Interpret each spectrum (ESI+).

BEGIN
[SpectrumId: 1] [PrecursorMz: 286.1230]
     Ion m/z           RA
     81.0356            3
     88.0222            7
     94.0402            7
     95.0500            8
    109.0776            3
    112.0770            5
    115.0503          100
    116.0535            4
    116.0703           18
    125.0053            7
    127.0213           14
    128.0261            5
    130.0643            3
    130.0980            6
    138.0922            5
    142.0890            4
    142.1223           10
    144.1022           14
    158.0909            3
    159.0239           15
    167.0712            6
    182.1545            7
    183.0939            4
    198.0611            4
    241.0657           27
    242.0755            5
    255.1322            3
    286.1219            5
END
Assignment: Neutral losses: C2H7N to 241.0657. Low-mass fragments fit 116.0703 C5H10NO2+. Tentative formulas, best first: C12H20N3O3S+ (100% of fragment height). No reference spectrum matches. RT = 155 s

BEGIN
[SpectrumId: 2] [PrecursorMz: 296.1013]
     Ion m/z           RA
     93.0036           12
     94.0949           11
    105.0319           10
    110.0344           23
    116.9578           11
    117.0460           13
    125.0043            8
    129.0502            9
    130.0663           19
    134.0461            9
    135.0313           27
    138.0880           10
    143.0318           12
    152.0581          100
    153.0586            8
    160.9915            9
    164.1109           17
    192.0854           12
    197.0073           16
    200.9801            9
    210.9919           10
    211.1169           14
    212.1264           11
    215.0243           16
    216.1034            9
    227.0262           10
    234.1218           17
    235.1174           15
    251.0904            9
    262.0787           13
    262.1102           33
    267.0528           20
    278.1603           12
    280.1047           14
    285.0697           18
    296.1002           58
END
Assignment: Best ion formula, uncertain: C11H14N5O5+. This scan alone may not settle the call. RT = 92 s

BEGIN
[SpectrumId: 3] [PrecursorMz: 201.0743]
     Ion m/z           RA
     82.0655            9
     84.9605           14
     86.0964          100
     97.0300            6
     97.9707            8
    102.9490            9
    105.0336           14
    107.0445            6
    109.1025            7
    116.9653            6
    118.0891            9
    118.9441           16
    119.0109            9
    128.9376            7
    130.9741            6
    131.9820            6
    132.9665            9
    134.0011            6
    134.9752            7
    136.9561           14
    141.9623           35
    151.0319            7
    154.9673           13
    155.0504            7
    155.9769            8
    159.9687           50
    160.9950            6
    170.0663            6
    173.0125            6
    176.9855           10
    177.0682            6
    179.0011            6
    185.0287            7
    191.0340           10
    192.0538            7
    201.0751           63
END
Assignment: No formula scored well. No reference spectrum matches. RT = 47 s

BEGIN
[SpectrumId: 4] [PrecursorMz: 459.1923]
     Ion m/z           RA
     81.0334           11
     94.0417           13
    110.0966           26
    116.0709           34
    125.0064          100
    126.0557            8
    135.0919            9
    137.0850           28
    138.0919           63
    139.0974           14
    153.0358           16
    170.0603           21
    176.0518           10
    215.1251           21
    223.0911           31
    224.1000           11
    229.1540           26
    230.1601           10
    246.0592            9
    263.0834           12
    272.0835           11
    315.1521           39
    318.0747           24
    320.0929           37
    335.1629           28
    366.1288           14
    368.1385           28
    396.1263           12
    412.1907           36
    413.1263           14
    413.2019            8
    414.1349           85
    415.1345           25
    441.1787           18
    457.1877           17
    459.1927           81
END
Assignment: Neutral losses: C2H7N to 414.1349. Low-mass fragments fit 116.0709 C5H10NO2+. Tentative formulas, best first: C19H31N4O7S+ (88% of fragment height). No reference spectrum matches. RT = 154 s

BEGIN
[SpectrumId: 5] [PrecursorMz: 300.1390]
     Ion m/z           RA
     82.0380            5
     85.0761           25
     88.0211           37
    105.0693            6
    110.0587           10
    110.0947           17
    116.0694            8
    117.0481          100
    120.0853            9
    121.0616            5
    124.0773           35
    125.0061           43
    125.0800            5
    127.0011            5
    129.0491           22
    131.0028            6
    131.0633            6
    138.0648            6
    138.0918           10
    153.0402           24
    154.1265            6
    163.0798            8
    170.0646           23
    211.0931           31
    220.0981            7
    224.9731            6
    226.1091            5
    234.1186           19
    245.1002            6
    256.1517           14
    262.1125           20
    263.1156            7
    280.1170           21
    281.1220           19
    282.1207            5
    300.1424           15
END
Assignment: Likely formula C13H21N3O3S ([M+H]+, ion C13H22N3O3S+). RT = 98 s.
Fragment ions: m/z 85.0761 C4H9N2+; m/z 88.0211 C3H6NS+; m/z 105.0693 C8H9+; m/z 117.0481 C4H9N2S+; m/z 120.0853 C5H14NS+; m/z 121.0616 C3H9N2O3+; m/z 124.0773 C7H10NO+; m/z 125.0061 C6H5OS+; m/z 129.0491 C5H9N2S+; m/z 131.0633 C5H11N2S+; m/z 138.0918 C8H12NO+; m/z 163.0798 C7H15O2S+; m/z 170.0646 C8H12NOS+; m/z 211.0931 C10H15N2OS+ (C3H7NO2 lost); m/z 220.0981 C12H14NO3+ (CH8N2S lost); m/z 234.1186 C10H20NO3S+ (C3H2N2 lost); m/z 300.1424 C13H22N3O3S+ precursor

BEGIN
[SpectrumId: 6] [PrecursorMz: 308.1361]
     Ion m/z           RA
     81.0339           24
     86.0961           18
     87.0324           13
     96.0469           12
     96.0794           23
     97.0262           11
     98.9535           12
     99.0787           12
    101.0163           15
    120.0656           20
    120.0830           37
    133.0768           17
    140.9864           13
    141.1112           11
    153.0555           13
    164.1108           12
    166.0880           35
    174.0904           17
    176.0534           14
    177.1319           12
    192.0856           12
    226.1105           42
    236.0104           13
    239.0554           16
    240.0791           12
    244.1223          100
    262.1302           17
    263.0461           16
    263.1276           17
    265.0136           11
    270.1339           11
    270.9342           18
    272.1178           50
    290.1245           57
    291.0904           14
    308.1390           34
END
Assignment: Neutral losses: H2O to 290.1245, CH2O2 to 262.1302, CH2O2 + H2O to 244.1223. Low-mass fragments fit 120.0656 C4H10NO3+, 86.0961 C5H12N+. Possible markers: 86.0961 (leucine or isoleucine immonium). No formula scored well. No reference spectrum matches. RT = 60 s

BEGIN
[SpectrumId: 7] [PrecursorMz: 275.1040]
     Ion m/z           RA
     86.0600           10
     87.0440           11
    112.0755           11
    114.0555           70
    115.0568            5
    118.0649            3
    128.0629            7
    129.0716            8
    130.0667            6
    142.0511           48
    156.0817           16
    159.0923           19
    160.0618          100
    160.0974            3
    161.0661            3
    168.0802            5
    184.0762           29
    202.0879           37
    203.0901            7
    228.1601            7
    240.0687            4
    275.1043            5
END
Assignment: Tentative formulas, best first: C14H15N2O4+ (88% of fragment height). If right, neutral C14H14N2O4, [M+H]+. Assuming C14H15N2O4+: peaks explained: 240.0687 C14H10NO3+, 202.0879 C12H12NO2+, 184.0762 C12H10NO+, 168.0802 C12H10N+, 160.0618 C6H10NO4+, 159.0923 C10H11N2+, 156.0817 C11H10N+, 142.0511 C6H8NO3+, 130.0667 C9H8N+, 129.0716 C10H9+, 114.0555 C5H8NO2+, 112.0755 C6H10NO+, 87.0440 C4H7O2+, 86.0600 C4H8NO+. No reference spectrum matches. RT = 168 s

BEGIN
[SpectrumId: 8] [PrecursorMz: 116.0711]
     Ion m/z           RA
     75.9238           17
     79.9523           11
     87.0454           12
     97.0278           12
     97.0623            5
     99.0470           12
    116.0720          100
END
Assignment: Best ion formula, uncertain: C5H10NO2+. RT = 56 s

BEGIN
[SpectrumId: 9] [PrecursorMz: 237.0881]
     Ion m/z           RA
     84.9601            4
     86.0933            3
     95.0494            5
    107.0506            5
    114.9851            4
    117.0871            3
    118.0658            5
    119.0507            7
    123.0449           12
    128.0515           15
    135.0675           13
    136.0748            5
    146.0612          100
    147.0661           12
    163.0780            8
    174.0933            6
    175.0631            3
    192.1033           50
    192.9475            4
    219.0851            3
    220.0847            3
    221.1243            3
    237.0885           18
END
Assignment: Best ion formula, uncertain: C11H13N2O4+. RT = 42 s.
Fragment ions: m/z 95.0494 C6H7O+; m/z 107.0506 C7H7O+; m/z 118.0658 C8H8N+; m/z 119.0507 C8H7O+; m/z 123.0449 C7H7O2+; m/z 128.0515 C9H6N+; m/z 146.0612 C9H8NO+ (C2H5NO3 lost); m/z 237.0885 C11H13N2O4+ precursor

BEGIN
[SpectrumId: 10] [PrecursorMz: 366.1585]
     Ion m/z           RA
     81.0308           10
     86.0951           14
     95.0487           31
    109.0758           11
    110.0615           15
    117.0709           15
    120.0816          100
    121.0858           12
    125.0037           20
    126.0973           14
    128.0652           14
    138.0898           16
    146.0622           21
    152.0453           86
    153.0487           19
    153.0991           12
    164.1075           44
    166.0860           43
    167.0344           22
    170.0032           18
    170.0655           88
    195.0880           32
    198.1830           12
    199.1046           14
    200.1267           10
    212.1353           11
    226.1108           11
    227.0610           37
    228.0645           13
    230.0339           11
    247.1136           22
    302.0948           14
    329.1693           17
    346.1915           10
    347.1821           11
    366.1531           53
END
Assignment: Low-mass fragments fit 120.0816 C8H10N+, 117.0709 C9H9+. Possible markers: 120.0816 (phenylalanine immonium). No formula scored well. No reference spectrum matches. RT = 63 s

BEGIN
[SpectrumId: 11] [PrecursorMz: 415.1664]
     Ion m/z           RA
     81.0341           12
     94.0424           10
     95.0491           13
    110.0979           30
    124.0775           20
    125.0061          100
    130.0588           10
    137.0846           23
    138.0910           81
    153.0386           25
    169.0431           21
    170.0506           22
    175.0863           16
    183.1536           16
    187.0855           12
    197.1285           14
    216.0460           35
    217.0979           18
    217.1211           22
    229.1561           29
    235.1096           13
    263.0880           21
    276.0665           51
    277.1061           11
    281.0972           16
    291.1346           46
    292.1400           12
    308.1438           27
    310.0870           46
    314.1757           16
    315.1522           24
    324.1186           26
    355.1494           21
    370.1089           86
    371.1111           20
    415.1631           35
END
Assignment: Neutral losses: C2H7N to 370.1089. Low-mass fragments fit 124.0775 C7H10NO+, 110.0979 C7H12N+. No formula scored well. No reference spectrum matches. RT = 154 s

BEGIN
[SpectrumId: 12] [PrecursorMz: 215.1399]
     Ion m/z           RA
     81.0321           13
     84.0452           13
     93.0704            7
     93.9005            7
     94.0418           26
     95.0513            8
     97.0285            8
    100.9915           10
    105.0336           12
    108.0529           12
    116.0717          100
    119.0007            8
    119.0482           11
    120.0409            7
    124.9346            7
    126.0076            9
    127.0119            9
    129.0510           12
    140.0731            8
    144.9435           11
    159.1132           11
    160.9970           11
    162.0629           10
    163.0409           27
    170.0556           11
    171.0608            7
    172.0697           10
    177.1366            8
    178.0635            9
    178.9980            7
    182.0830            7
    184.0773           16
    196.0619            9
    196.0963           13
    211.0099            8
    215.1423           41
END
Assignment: Likely formula C10H18N2O3 ([M+H]+, ion C10H19N2O3+). This scan alone may not settle the call. RT = 147 s.
Fragment ions: m/z 84.0452 C4H6NO+; m/z 93.0704 C7H9+; m/z 97.0285 C5H5O2+; m/z 105.0336 C7H5O+; m/z 116.0717 C5H10NO2+ (C5H9NO lost); m/z 119.0482 C8H7O+ (C2H12N2O2 lost); m/z 159.1132 C7H15N2O2+ (C3H4O lost); m/z 215.1423 C10H19N2O3+ precursor

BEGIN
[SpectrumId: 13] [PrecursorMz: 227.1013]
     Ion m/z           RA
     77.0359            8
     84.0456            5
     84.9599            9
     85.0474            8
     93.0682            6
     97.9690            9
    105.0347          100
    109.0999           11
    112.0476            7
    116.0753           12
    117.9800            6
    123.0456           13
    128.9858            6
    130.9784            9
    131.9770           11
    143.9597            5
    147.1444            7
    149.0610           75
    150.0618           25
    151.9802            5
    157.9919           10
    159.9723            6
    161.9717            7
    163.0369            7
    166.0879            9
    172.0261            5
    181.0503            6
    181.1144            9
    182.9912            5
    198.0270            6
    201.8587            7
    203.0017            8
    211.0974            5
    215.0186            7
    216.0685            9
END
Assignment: Best ion formula, uncertain: C10H15N2O4+. This scan alone may not settle the call. RT = 103 s.
Ranked candidates for C10H14N2O4 [M+H]+: Carbidopa, CC(Cc1ccc(O)c(O)c1)(NN)C(=O)O (0.14); none of these (0.86)
Fragment ions: m/z 84.0456 C4H6NO+; m/z 105.0347 C7H5O+; m/z 123.0456 C7H7O2+; m/z 149.0610 C9H9O2+ (CH6N2O2 lost); m/z 166.0879 C9H12NO2+ (CH3NO2 lost); m/z 181.0503 C9H9O4+ (CH6N2 lost)

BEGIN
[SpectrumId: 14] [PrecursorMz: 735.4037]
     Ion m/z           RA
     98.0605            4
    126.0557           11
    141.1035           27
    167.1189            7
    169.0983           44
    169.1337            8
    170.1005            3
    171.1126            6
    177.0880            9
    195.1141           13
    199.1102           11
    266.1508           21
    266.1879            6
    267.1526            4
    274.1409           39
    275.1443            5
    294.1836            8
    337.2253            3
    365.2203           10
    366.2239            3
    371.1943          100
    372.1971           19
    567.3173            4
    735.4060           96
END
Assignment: Likely formula C34H54N8O10 ([M+H]+, ion C34H55N8O10+). This scan alone may not settle the call. RT = 159 s.
Fragment ions: m/z 126.0557 C6H8NO2+; m/z 141.1035 C7H13N2O+; m/z 167.1189 C9H15N2O+; m/z 169.0983 C8H13N2O2+; m/z 169.1337 C9H17N2O+; m/z 195.1141 C10H15N2O2+; m/z 199.1102 C9H15N2O3+; m/z 266.1508 C13H20N3O3+; m/z 266.1879 C14H24N3O2+; m/z 294.1836 C15H24N3O3+; m/z 735.4060 C34H55N8O10+ precursor

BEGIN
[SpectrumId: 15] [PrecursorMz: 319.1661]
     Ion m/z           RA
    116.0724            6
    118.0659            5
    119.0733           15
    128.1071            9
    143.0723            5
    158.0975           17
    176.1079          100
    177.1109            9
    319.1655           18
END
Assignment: Likely formula C17H22N2O4 ([M+H]+, ion C17H23N2O4+). RT = 166 s.
Fragment ions: m/z 116.0724 C5H10NO2+; m/z 118.0659 C8H8N+; m/z 128.1071 C7H14NO+; m/z 143.0723 C7H11O3+; m/z 158.0975 C11H12N+; m/z 176.1079 C11H14NO+; m/z 319.1655 C17H23N2O4+ precursor

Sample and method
Organism: Homo sapiens
MS platform: maXis
Study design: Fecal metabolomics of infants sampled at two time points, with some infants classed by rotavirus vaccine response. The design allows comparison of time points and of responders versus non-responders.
Run details: material: stool; clinical group: rotavirus vaccine non-responder; recent antibiotic use: <1 month; extract: ethanol extraction
Dataset: CMI - UVA Fecal Metabolomics 10.11.2018
Accession: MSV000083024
